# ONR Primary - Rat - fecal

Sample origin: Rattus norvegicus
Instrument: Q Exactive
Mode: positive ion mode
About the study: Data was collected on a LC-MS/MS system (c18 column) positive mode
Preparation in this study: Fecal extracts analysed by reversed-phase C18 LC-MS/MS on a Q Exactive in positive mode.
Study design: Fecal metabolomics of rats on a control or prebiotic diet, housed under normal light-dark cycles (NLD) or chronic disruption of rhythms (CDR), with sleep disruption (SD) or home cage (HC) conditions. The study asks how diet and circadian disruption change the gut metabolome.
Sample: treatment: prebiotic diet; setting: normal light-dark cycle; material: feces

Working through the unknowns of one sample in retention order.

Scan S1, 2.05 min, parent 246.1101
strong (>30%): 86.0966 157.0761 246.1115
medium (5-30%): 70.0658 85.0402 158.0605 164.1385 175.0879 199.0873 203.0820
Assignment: Best ion formula, uncertain: C12H17NNaO3+. Confidence 0.71.
Peak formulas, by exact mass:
246.1115 = C12H17NNaO3+ (precursor)
158.0605 = C10H8NO+
86.0966 = C5H12N+
70.0658 = C4H8N+

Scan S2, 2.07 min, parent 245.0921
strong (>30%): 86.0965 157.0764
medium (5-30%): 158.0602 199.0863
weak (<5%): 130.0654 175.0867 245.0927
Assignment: Ion formula C13H13N2O3+; adduct and structure open.

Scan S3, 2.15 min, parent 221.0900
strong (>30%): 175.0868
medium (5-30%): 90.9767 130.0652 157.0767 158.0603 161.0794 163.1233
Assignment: Likely formula C11H12N2O3 ([M+H]+, ion C11H13N2O3+). Confidence 0.85.
Peak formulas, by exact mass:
175.0868 = C10H11N2O+
158.0603 = C10H8NO+
157.0767 = C10H9N2+
130.0652 = C9H8N+
Chance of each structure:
0.10 Oxindolylalanine, NC(CC1C(=O)Nc2ccccc21)C(=O)O as [M+H]+
0.06 2-hydroxy-tryptophan, NC(Cc1c(O)[nH]c2ccccc12)C(=O)O as [M+H]+
0.03 NC(Cc1cccc(CC(=O)NO)c1)C(=O)O as [M+H-H2O]+
0.81 something else
